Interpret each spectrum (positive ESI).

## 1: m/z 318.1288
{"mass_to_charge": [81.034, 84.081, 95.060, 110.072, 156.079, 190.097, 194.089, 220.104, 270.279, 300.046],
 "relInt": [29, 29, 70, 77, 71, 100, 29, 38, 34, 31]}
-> Best ion formula, uncertain: C12H20N3O7+. Likely class: Carboxylic acids and derivatives. It comes off at 46.3 min.
Ranked candidates for C12H19N3O7 [M+H]+: <small>D</small>-Fructose-<small>L</small>-histidine, O=C(O)C(Cc1cnc[nH]1)NCC(=O)C(O)C(O)C(O)CO (14%); something else (86%)

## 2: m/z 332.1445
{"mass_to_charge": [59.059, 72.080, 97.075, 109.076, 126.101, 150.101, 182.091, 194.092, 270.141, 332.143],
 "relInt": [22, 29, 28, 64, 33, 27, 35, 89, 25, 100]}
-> Ion C13H22N3O7+, likely [M+H]+ of C13H21N3O7; structure open. This scan alone may not settle the call. It comes off at 46.8 min.

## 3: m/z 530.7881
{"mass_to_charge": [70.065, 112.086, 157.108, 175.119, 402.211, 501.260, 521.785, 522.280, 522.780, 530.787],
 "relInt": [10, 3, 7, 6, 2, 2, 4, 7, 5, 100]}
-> Low-mass fragments fit 157.108 C6H13N4O+, 112.086 C5H10N3+, 70.065 C4H8N+. Possible markers: 70.065 (proline immonium). It comes off at 46.9 min.

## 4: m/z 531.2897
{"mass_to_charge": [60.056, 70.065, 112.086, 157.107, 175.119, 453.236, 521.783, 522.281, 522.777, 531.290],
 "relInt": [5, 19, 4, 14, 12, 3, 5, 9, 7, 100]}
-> Low-mass fragments fit 157.107 C6H13N4O+, 112.086 C5H10N3+, 70.065 C4H8N+. Possible markers: 70.065 (proline immonium). It comes off at 46.9 min.

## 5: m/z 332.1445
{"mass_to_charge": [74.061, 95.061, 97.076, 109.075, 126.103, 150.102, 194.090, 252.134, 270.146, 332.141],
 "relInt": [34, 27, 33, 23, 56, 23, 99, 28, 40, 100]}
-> Candidate ion formulas, none certain: C13H22N3O7+ (score 0.86, explains 78%). The first would be C13H21N3O7 as [M+H]+. Under C13H22N3O7+: fragments: 270.146 C12H20N3O4+, 126.103 C6H12N3+. It comes off at 47.3 min.

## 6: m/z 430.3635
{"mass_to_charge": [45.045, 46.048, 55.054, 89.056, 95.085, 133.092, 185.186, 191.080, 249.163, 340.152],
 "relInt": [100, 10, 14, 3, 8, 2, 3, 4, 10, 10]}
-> Candidate ion formulas, none certain: C23H48N3O4+ (score 0.19, explains 50%). Low-mass fragments fit 95.085 C7H11+, 55.054 C4H7+. It comes off at 48.0 min.

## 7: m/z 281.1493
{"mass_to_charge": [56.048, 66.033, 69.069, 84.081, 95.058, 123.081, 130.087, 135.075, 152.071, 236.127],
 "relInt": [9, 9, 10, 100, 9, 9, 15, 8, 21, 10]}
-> Best ion formula, uncertain: C14H21N2O4+. Likely class: Carboxylic acids and derivatives. It comes off at 48.7 min.

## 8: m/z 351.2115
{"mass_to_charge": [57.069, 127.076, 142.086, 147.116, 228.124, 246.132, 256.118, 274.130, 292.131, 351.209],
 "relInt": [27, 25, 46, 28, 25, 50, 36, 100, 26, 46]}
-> Candidate ion formulas, none certain: C15H31N2O7+ (score 0.14, explains 72%). Low-mass fragments fit 127.076 C7H11O2+, 57.069 C4H9+. It comes off at 49.2 min.

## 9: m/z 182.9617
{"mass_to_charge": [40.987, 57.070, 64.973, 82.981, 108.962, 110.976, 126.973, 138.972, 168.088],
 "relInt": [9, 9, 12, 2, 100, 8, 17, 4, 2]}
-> Likely inorganic or metal-containing ion. It comes off at 49.9 min.

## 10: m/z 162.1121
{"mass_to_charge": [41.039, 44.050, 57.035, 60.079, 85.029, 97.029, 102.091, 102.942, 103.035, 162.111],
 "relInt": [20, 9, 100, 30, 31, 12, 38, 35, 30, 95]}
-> Ion formula C7H16NO3+; adduct and structure open. It comes off at 50.3 min.

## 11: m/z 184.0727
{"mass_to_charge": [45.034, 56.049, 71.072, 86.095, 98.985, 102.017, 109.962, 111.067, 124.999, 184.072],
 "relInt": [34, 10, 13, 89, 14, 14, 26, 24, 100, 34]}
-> Ion formula C5H15NO4P+; adduct and structure open. This scan alone may not settle the call. It comes off at 51.0 min.

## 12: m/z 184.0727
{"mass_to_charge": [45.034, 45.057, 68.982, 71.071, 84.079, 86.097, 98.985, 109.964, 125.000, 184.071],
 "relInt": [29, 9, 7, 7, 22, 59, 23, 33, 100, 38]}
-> Tentatively Phosphocholine, C[N+](C)(C)CCOP(=O)([O-])O or a related isomer (C5H15NO4P, [M]+). It comes off at 51.6 min.
Ranked candidates for C5H14NO4P [M]+: Phosphocholine, C[N+](C)(C)CCOP(=O)([O-])O (45%); something else (55%)

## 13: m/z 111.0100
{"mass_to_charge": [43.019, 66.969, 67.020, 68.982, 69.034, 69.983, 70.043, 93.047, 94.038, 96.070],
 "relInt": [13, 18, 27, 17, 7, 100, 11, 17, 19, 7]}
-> Neutral losses: CO2 to 67.020. It comes off at 51.6 min.

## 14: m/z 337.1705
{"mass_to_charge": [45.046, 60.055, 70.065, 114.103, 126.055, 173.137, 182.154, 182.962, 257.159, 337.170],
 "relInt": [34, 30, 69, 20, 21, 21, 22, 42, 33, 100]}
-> Low-mass fragments fit 126.055 C6H8NO2+, 70.065 C4H8N+. Possible markers: 70.065 (proline immonium). It comes off at 53.8 min.

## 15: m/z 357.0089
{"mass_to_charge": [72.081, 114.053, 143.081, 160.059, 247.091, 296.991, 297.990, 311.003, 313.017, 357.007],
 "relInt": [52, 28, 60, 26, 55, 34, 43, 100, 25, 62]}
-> Neutral losses: CH2O2 to 311.003. Low-mass fragments fit 143.081 C6H11N2O2+, 72.081 C4H10N+. It comes off at 54.0 min.

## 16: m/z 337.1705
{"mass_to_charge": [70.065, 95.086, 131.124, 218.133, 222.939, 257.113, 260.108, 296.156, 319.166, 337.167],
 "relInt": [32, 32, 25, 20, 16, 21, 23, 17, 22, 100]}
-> Low-mass fragments fit 95.086 C7H11+, 70.065 C4H8N+. Possible markers: 70.065 (proline immonium). It comes off at 54.6 min.

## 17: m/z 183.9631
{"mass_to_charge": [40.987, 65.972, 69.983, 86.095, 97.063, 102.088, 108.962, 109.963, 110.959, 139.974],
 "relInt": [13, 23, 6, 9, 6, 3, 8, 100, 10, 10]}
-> Likely inorganic or metal-containing ion. It comes off at 56.1 min.

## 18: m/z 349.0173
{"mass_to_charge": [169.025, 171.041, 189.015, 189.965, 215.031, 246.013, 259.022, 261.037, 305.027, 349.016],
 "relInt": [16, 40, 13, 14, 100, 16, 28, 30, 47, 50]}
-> Candidate ion formulas, none certain: C9H10N4O9P+ (score 0.11, explains 94%). Neutral losses: CO2 to 305.027. It comes off at 56.3 min.

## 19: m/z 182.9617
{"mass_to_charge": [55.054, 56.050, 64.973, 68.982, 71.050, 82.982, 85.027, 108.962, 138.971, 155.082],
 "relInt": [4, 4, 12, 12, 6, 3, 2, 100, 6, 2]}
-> Likely inorganic or metal-containing ion. It comes off at 56.4 min.

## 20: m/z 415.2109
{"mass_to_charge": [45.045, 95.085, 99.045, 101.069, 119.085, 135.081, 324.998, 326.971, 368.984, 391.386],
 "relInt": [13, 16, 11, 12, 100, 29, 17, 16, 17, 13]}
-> Ion C24H31O6+, likely [M+H]+ of C24H30O6; structure open. It comes off at 56.8 min.

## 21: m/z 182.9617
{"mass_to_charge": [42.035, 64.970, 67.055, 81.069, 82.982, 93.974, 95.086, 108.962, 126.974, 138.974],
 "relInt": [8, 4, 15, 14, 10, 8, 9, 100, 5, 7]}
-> Likely inorganic or metal-containing ion. It comes off at 57.1 min.

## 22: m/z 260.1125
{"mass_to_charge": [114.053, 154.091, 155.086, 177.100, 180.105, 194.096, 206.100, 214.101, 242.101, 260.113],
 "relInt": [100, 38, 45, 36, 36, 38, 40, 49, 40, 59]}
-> Best ion formula, uncertain: C11H18NO6+. It comes off at 58.0 min.

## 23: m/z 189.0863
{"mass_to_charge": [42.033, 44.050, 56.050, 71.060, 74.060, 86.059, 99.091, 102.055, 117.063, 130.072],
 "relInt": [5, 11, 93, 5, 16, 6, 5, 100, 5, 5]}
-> Best ion formula, uncertain: C7H13N2O4+. May be an in-source fragment. It comes off at 58.3 min.

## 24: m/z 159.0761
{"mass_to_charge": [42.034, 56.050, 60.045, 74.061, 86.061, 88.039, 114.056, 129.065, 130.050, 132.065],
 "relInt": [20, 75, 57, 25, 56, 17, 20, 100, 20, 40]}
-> Ion C6H11N2O3+, likely [M+H]+ of C6H10N2O3; structure open. It comes off at 58.8 min.

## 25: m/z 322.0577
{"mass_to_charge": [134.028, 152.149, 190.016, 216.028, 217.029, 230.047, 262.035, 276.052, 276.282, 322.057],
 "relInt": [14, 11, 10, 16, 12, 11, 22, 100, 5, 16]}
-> Candidate ion formulas, none certain: C9H19NNaO6P2+ (score 0.13, explains 73%). Neutral losses: CH2O2 to 276.052. It comes off at 59.5 min.

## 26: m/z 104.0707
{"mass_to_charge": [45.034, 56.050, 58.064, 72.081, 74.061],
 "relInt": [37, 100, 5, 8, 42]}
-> Fragments: 56.050 C3H6N+, 45.034 C2H5O+. Ion C4H10NO2+, likely [M+H]+ of C4H9NO2; structure open. It comes off at 59.9 min.

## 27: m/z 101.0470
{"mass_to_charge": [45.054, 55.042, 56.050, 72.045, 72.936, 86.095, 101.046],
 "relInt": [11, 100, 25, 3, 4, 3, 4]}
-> Neutral losses: CH2O2 to 55.042. Low-mass fragments fit 56.050 C3H6N+. It comes off at 60.1 min.

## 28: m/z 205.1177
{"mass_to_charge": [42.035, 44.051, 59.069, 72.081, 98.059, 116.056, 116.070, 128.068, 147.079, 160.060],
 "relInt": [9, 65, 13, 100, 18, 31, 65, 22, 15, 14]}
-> Ion C8H17N2O4+, likely [M+H]+ of C8H16N2O4; structure open. The call may need more than this one scan. It comes off at 61.1 min.

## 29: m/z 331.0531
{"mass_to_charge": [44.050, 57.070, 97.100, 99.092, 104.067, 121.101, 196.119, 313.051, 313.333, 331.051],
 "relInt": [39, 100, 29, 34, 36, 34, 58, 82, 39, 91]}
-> Low-mass fragments fit 121.101 C9H13+, 99.092 C5H11N2+, 57.070 C4H9+, 44.050 C2H6N+. It comes off at 61.1 min.

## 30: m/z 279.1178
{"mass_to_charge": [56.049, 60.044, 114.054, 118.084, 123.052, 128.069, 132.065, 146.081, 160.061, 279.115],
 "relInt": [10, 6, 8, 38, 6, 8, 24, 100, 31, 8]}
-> Likely Hydroxyethylethylenediaminetriacetic acid, O=C(O)CN(CCO)CCN(CC(=O)O)CC(=O)O (C10H18N2O7, [M+H]+). It comes off at 61.3 min.
Ranked candidates for C10H18N2O7 [M+H]+: Hydroxyethylethylenediaminetriacetic acid, O=C(O)CN(CCO)CCN(CC(=O)O)CC(=O)O (79%); something else (21%)

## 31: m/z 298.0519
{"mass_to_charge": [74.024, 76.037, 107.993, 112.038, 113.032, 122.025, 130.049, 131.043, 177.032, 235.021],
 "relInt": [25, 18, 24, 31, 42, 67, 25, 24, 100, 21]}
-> [M+H]+ of C8H15N3O5S2; probably Cystinylglycine, NC(CSSCC(N)C(=O)NCC(=O)O)C(=O)O or a near isomer. Likely class: Carboxylic acids and derivatives. It comes off at 61.5 min.
Ranked candidates for C8H15N3O5S2 [M+H]+: Cystinylglycine, NC(CSSCC(N)C(=O)NCC(=O)O)C(=O)O (77%); NCC(=O)NC(CSSCC(N)C(=O)O)C(=O)O (4%); something else (19%)

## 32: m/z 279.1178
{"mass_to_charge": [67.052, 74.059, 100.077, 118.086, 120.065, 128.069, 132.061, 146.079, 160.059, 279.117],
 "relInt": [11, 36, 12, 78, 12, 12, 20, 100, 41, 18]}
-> Low-mass fragments fit 120.065 C4H10NO3+, 118.086 C5H12NO2+, 74.059 C3H8NO+. It comes off at 61.8 min.

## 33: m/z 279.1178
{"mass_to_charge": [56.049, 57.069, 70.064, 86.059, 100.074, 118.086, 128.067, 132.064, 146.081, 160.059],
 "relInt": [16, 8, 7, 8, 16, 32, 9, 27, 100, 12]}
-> Fragment formulas: 146.081 C6H12NO3+, 132.064 C5H10NO3+, 118.086 C5H12NO2+, 56.049 C3H6N+. Likely Hydroxyethylethylenediaminetriacetic acid, O=C(O)CN(CCO)CCN(CC(=O)O)CC(=O)O (C10H18N2O7, [M+H]+). It comes off at 62.4 min.
Ranked candidates for C10H18N2O7 [M+H]+: Hydroxyethylethylenediaminetriacetic acid, O=C(O)CN(CCO)CCN(CC(=O)O)CC(=O)O (79%); something else (21%)

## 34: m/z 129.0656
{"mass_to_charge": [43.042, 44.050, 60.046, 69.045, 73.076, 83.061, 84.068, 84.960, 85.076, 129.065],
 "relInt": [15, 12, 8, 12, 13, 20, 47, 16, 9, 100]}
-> Peaks explained: 83.061 C4H7N2+, 73.076 C3H9N2+, 44.050 C2H6N+. Ion C5H9N2O2+, likely [M+H]+ of C5H8N2O2; structure open. Likely class: Carboxylic acids and derivatives. It comes off at 63.3 min.
Ranked candidates for C5H8N2O2 [M+H]+: 2-(4,5-dihydroimidazol-1-yl)acetic acid, O=C(O)CN1C=NCC1 (in silico) (13%); 1,2,3,6-tetrahydropyrazine-5-carboxylic acid, O=C(O)C1=NCCNC1 (5%); 3-methyl-4,5-dihydroimidazole-4-carboxylic acid, CN1C=NCC1C(=O)O (4%); 1-methyl-4,5-dihydroimidazole-4-carboxylic acid, CN1C=NC(C(=O)O)C1 (4%); something else (74%)

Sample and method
Organism: Homo sapiens
MS platform: 6545 Q-TOF LC/MS
Study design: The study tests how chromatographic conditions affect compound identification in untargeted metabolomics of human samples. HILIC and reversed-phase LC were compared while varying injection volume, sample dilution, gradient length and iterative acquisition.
Dose: 20 uL injection
Data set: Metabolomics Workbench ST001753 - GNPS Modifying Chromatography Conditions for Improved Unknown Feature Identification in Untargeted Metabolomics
Tags: GNPS
MassIVE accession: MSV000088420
